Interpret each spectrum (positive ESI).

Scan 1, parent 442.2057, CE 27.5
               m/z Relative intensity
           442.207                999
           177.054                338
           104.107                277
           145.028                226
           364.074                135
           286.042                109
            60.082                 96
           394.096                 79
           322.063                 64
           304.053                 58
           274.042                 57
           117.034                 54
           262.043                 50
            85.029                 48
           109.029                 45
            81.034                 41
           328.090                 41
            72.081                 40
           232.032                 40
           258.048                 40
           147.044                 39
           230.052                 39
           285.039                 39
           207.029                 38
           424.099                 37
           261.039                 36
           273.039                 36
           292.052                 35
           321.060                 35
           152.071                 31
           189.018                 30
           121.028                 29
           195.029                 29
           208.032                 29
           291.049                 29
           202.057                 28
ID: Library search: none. No formula scored well. Low-mass fragments fit 152.071 C8H10NO2+, 109.029 C6H5O2+, 104.107 C5H14NO+, 85.029 C4H5O2+, 81.034 C5H5O+, 72.081 C4H10N+. Possible markers: 104.107 (choline).

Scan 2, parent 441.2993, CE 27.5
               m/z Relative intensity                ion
           441.299                999        precursor
           423.288                559
           107.086                363           C8H11+
           269.190                337 C19H25O+ (C9H16O3 lost)
           377.283                290 C27H37O+ (CH2O2 + H2O lost)
            81.070                237            C6H9+
            95.086                196           C7H11+
           119.086                194           C9H11+
           133.101                187          C10H13+
           121.101                179           C9H13+
           109.101                167           C8H13+
           135.117                167          C10H15+
           105.070                156            C8H9+
           145.101                155          C11H13+
            93.070                139            C7H9+
           405.278                130
           131.085                127          C10H11+
           187.148                125          C14H19+
           359.272                118
           185.132                115          C14H17+
           173.133                113          C13H17+
           147.116                112          C11H15+
           157.101                109          C12H13+
           395.293                109
           159.116                106          C12H15+
           171.117                105          C13H15+
           123.117                 95           C9H15+
           161.132                 92          C12H17+
           201.164                 90          C15H21+
            67.055                 89            C5H7+
           149.132                 82          C11H17+
            85.065                 74           C5H9O+
           163.148                 74          C12H19+
            69.070                 73            C5H9+
            91.055                 72            C7H7+
           175.148                 70          C13H19+
ID: Ion formula C28H41O4+; adduct and structure open. Confidence 0.98.

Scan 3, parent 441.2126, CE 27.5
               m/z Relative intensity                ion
           441.213                999        precursor
           152.070                359        C8H10NO2+
           110.024                297         C5H4NO2+
           194.092                249       C9H12N3O2+
            72.081                173          C4H10N+
           163.039                169          C9H7O3+
           147.044                159          C9H7O2+
            97.076                157          C5H9N2+
           114.103                 87         C5H12N3+
           251.070                 73 C16H11O3+ (C7H18N4O2 lost)
           170.081                 57        C8H12NO3+
           119.049                 51           C8H7O+
           145.028                 48          C9H5O2+
           293.080                 48     C16H11N3O3+•
           177.055                 35         C10H9O3+
           131.129                 33         C5H15N4+
           107.049                 32           C7H7O+
           237.091                 32        C16H13O2+
           104.107                 29         C5H14NO+
           135.044                 29          C8H7O2+
           169.097                 28       C8H13N2O2+
           212.083                 28
            70.066                 26           C4H8N+
            91.055                 26            C7H7+
            55.030                 25          C2H3N2+
            98.024                 25         C4H4NO2+
           223.075                 25        C15H11O2+
            60.056                 24
           277.165                 24 C14H21N4O2+ (C9H8O3 lost)
            55.055                 22            C4H7+
            99.008                 22          C4H3O3+
           117.033                 20           C8H5O+
           128.034                 19         C5H6NO3+
           213.091                 19        C14H13O2+
           115.087                 18        C5H11N2O+
           121.029                 18          C7H5O2+
ID: Likely formula C23H28N4O5 ([M+H]+, ion C23H29N4O5+). Confidence 0.82.

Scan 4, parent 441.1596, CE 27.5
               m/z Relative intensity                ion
            85.029                999          C4H5O2+
            97.029                328          C5H5O2+
            71.050                302           C4H7O+
           115.039                294          C5H7O3+
           129.055                259          C6H9O3+
           107.086                232           C8H11+
           109.101                232           C8H13+
            73.029                223          C3H5O2+
            95.086                222           C7H11+
           119.086                203           C9H11+
            81.070                198            C6H9+
           121.101                189           C9H13+
            93.070                186            C7H9+
            95.050                172           C6H7O+
            57.034                170           C3H5O+
           133.101                166          C10H13+
           147.065                165         C6H11O4+
            69.034                164           C4H5O+
           105.070                160            C8H9+
           133.049                147          C5H9O4+
            67.055                135            C5H7+
           135.117                135          C10H15+
           147.116                133          C11H15+
           395.292                130
           127.039                116          C6H7O3+
            91.055                109            C7H7+
           159.116                109          C12H15+
           145.101                103          C11H13+
           123.117                102           C9H15+
           225.075                 96
           111.044                 91          C6H7O2+
            83.050                 90           C5H7O+
           423.284                 89
           279.107                 81 C11H19O8+ (C6H10O5 lost)
            75.045                 80          C3H7O2+
           131.085                 80          C10H11+
ID: Tentative composition C17H29O13+. Confidence 0.60.

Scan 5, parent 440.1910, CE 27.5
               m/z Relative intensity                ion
           440.191                999        precursor
           163.039                955          C9H7O3+
           116.107                948         C6H14NO+
           135.044                153          C8H7O2+
            98.097                138          C6H12N+
           202.107                129        C9H16NO4+
           145.028                121          C9H5O2+
           328.139                108 C15H22NO7+ (C6H8O2 lost)
            96.081                 97          C6H10N+
            70.066                 72           C4H8N+
           147.044                 70          C9H7O2+
            81.034                 67           C5H5O+
           109.029                 67          C6H5O2+
           117.034                 52           C8H5O+
            90.055                 48         C3H8NO2+
            85.029                 46          C4H5O2+
           184.096                 46        C9H14NO3+
           364.160                 43 C15H26NO9+ (C6H4 lost)
            89.039                 39            C7H5+
           363.072                 39
           124.076                 31
           127.039                 31
           220.117                 29
           262.128                 28
           107.049                 27
           279.086                 27
            72.045                 25
            98.024                 25
           116.034                 25
           285.039                 25
           142.086                 24
           273.039                 23
           393.091                 22
            69.034                 21
           261.076                 21
           307.081                 21
ID: Tentative composition C21H30NO9+. Confidence 0.86.
Ranked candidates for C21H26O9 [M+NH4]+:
- 21% CCC1(CC)OC(=O)C2(CC(O)C(O)C(OC(=O)C=Cc3ccc(O)c(O)c3)C2)O1
- 79% other

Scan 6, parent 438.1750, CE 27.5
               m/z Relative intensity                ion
           147.044                999          C9H7O2+
           130.086                292        C6H12NO2+
           119.049                218           C8H7O+
            91.055                 85            C7H7+
           136.062                 53        C4H10NO4+
            84.045                 36
           309.097                 33
           148.047                 30
           292.138                 30
ID: Tentative composition C21H28NO9+. Confidence 0.88.
Ranked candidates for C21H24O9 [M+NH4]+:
- 16% O=C1C=CC(COC2OC(COC(=O)C=Cc3ccc(O)cc3)C(O)C(O)C2O)C1
- 84% other

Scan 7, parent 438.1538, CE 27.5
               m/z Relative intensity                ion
           189.033                999       C6H9N2O3S+
            84.045                869          C4H6NO+
            86.990                619          C3H3OS+
           215.048                456      C8H11N2O3S+
           291.101                311 C11H19N2O5S+ (C5H9NO4 lost)
           112.022                307          C5H6NS+
           143.027                298        C5H7N2OS+
            85.011                293           C4H5S+
            86.006                282          C3H4NS+
           130.050                282         C5H8NO3+
           102.037                192          C4H8NS+
           116.017                190         C4H6NOS+
           287.069                184
           130.033                175         C5H8NOS+
           233.059                170      C8H13N2O4S+
            76.022                168          C2H6NS+
           142.032                168         C6H8NOS+
            97.065                135           C6H9O+
           114.037                124          C5H8NS+
           438.157                122        precursor
           102.055                121         C4H8NO2+
            58.996                119           C2H3S+
           196.043                102       C9H10NO2S+
            74.006                100          C2H4NS+
           217.064                 90
           179.048                 86      C5H11N2O3S+
           169.043                 85        C7H9N2OS+
            56.050                 84           C3H6N+
           177.033                 84
           362.101                 83 C13H20N3O7S+ (C3H8O2 lost)
            97.011                 81           C5H5S+
           205.064                 79
           162.022                 78        C5H8NO3S+
           171.022                 77
           158.027                 76        C6H8NO2S+
           170.063                 75        C8H12NOS+
ID: Likely formula C16H27N3O9S ([M+H]+, ion C16H28N3O9S+). Confidence 0.77.

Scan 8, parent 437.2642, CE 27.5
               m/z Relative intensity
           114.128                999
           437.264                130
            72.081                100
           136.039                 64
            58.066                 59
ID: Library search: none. Candidate ion formulas, none certain: C23H37N2O6+ (score 0.51, explains 64%). The first would be C23H36N2O6 as [M+H]+. Assuming C23H37N2O6+: fragments: 136.039 C7H6NO2+, 114.128 C7H16N+, 72.081 C4H10N+, 58.066 C3H8N+.

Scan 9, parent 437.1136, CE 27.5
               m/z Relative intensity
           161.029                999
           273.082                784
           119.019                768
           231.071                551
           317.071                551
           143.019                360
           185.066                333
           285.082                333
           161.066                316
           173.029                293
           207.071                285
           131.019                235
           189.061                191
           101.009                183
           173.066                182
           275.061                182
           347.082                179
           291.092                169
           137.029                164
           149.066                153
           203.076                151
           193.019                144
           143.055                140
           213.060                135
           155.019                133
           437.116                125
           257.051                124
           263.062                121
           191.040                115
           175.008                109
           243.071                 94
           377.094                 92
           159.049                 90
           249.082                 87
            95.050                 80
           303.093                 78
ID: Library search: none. No formula scored well. Precursor loses C6H10O5 to 275.061, C6H12O6 to 257.051. Low-mass fragments fit 95.050 C6H7O+.

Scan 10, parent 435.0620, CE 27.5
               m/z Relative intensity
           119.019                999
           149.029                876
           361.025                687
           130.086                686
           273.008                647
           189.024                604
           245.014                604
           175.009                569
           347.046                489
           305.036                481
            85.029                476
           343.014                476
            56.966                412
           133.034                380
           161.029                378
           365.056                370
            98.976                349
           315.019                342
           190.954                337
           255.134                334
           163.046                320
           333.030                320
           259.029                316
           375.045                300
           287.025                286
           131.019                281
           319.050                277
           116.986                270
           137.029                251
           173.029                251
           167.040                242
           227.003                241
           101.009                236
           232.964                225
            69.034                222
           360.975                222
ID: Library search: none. No formula scored well. Low-mass fragments fit 130.086 C6H12NO2+, 85.029 C4H5O2+.

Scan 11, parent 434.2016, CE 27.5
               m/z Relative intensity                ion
           131.049                999           C9H7O+
           163.075                710        C10H11O2+
           255.123                650 C13H19O5+ (C6H13NO5 lost)
           163.039                471          C9H7O3+
           181.086                283        C10H13O3+
           103.055                254            C8H7+
           137.060                221          C8H9O2+
           127.039                216          C6H7O3+
           166.063                199        C9H10O3+•
           237.112                194 C13H17O4+ (C6H15NO6 lost)
           107.049                181           C7H7O+
            85.029                178          C4H5O2+
           123.044                129          C7H7O2+
           148.052                125         C9H8O2+•
           138.068                120        C8H10O2+•
            57.034                106           C3H5O+
           325.091                100
            70.066                 86
           119.049                 84           C8H7O+
            97.029                 80          C5H5O2+
            91.055                 76            C7H7+
           151.075                 75         C9H11O2+
           135.044                 74          C8H7O2+
           121.065                 65           C8H9O+
            75.045                 62          C3H7O2+
            69.034                 60           C4H5O+
           105.034                 54           C7H5O+
           114.092                 52
            81.034                 51           C5H5O+
           128.042                 50
           161.060                 48         C10H9O2+
           110.037                 46
           272.128                 46 C16H18NO3+ (C3H14O7 lost)
           147.044                 43          C9H7O2+
           179.070                 43        C10H11O3+
           255.101                 43 C16H15O3+ (C3H17NO7 lost)
ID: Tentatively COc1cc(C=CCO)ccc1OC(CO)COC1OC(CO)C(O)C(O)C1O or a related isomer (C19H28O10, [M+NH4]+). Confidence 0.52.
Ranked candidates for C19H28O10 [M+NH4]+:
- 28% COc1cc(C=CCO)ccc1OC(CO)COC1OC(CO)C(O)C(O)C1O
- 13% COc1cc(C=CCOC(CO)COC2OC(CO)C(O)C(O)C2O)ccc1O
- 59% other

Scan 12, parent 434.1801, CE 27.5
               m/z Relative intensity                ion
           434.181                999        precursor
           107.049                738           C7H7O+
           272.128                337 C16H18NO3+ (C6H10O5 lost)
           255.101                317 C16H15O3+ (C6H13NO5 lost)
           163.039                225          C9H7O3+
           110.060                186          C6H8NO+
           143.049                150          C10H7O+
           161.060                129         C10H9O2+
            85.029                102          C4H5O2+
           123.044                100          C7H7O2+
           145.065                 84          C10H9O+
           164.070                 59        C9H10NO2+
           115.054                 57            C9H7+
            69.034                 54           C4H5O+
           135.044                 50          C8H7O2+
            97.029                 46          C5H5O2+
           237.091                 40 C16H13O2+ (C6H15NO6 lost)
            92.050                 31           C6H6N+
           209.096                 30         C15H13O+
           127.039                 29
            81.034                 27
           121.065                 26
           145.028                 22
            73.029                 18
            79.055                 16
           109.029                 16
           117.034                 15
           133.065                 15
ID: Tentatively OCC1OC(Oc2ccc(CC3NCCc4cc(O)c(O)cc43)cc2)C(O)C(O)C1O or a related isomer (C22H27NO8, [M+H]+). Class: Isoquinolines and derivatives. Confidence 0.51.
Ranked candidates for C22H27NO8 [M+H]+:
- 51% OCC1OC(Oc2ccc(CC3NCCc4cc(O)c(O)cc43)cc2)C(O)C(O)C1O
- 49% other

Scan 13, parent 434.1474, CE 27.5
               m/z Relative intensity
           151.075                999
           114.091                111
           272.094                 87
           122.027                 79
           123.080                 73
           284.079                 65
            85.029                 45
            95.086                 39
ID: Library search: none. No formula scored well. Low-mass fragments fit 123.080 C8H11O+, 114.091 C6H12NO+.

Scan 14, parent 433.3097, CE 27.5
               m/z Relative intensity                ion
            85.065                999           C5H9O+
           119.086                591           C9H11+
            59.050                537           C3H7O+
            91.055                387            C7H7+
           105.070                376            C8H9+
            93.070                361            C7H9+
           151.112                322         C10H15O+
           121.101                284           C9H13+
           145.101                284          C11H13+
            95.086                269           C7H11+
           137.096                253          C9H13O+
           133.101                242          C10H13+
           131.086                241          C10H11+
           107.086                240           C8H11+
            55.055                224            C4H7+
           157.101                217          C12H13+
            81.071                211            C6H9+
           143.085                198          C11H11+
           125.096                197          C8H13O+
           117.070                184            C9H9+
            67.055                178            C5H7+
           109.101                178           C8H13+
           433.309                171        precursor
           183.116                156          C14H15+
            79.055                155            C6H7+
           171.117                146          C13H15+
           169.101                143          C13H13+
           135.117                134          C10H15+
           142.078                116         C11H10+•
           123.081                113          C8H11O+
           109.065                110           C7H9O+
           147.117                106          C11H15+
           159.117                 96          C12H15+
           197.133                 92          C15H17+
           111.081                 91          C7H11O+
           215.143                 90         C15H19O+
ID: Tentative composition C30H41O2+. Class: Prenol lipids. Confidence 0.81.
Ranked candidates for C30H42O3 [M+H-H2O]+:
- 6% CC(C=CC=C(C)C=CC1=C(C)CC(O)CC1(C)C)=CC=CC=C(C)C=CC(=O)C(C)(C)O
- 5% CC(C=CC=C(C)C=CC12OC1(C)CC(O)CC2(C)C)=CC=CC=C(C)C=CC=C(C)CO (in silico)
- 89% other

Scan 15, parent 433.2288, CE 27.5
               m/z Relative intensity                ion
           433.229                999        precursor
           151.075                965         C9H11O2+
           130.086                891        C6H12NO2+
           125.071                303         C6H9N2O+
           313.128                215 C15H21O7+ (C3H12N4O lost)
           136.039                162         C7H6NO2+
            69.034                113           C4H5O+
            86.061                103          C4H8NO+
            85.029                101          C4H5O2+
           127.039                 98          C6H7O3+
           112.076                 87         C6H10NO+
            87.044                 83          C4H7O2+
           123.081                 75          C8H11O+
           154.050                 75         C7H8NO3+
            97.076                 67          C5H9N2+
           359.180                 59
            97.029                 58          C5H5O2+
           416.203                 58 C18H30N3O8+ (NH3 lost)
           272.092                 51 C15H14NO4+ (C3H19N3O4 lost)
            86.097                 50          C5H12N+
           124.039                 49         C6H6NO2+
            84.081                 46          C5H10N+
            81.034                 44           C5H5O+
           319.081                 43
           109.029                 41          C6H5O2+
            55.055                 36
           298.092                 36
            95.086                 35
           122.027                 34
            72.081                 33
           114.092                 33
           151.040                 33
            74.061                 30
           268.082                 30
            70.066                 27
           116.071                 26
ID: Tentative composition C18H33N4O8+. Confidence 0.86.

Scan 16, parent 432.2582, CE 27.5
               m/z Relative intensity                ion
           414.154                999
           147.117                944          C11H15+
           105.070                568            C8H9+
           165.127                430         C11H17O+
           107.086                357           C8H11+
            81.070                291            C6H9+
           119.086                281           C9H11+
           316.081                239
           109.065                194           C7H9O+
            85.029                187          C4H5O2+
            93.070                168            C7H9+
            71.050                167           C4H7O+
            95.049                160           C6H7O+
            95.086                160           C7H11+
           244.060                147
            91.055                146            C7H7+
           133.101                125          C10H13+
           270.076                120
            79.055                109            C6H7+
           145.049                107          C6H9O4+
           242.080                 98
           121.101                 96           C9H13+
           127.039                 96          C6H7O3+
           119.034                 93          C4H7O4+
            69.034                 88           C4H5O+
           415.156                 87
           109.102                 86           C8H13+
           298.070                 81
            97.029                 73          C5H5O2+
           272.056                 71
            67.055                 68            C5H7+
           235.168                 66
            55.055                 65            C4H7+
           139.039                 62          C7H7O3+
            97.065                 61           C6H9O+
            69.070                 55            C5H9+
ID: Ion formula C21H38NO8+; adduct and structure open. Confidence 0.90.

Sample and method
Species named by the depositors: Ziziphus jujuba
MS platform: Q Exactive
Study: Reference metabolome of Ziziphus jujuba, several tissues, redundant spectra removed
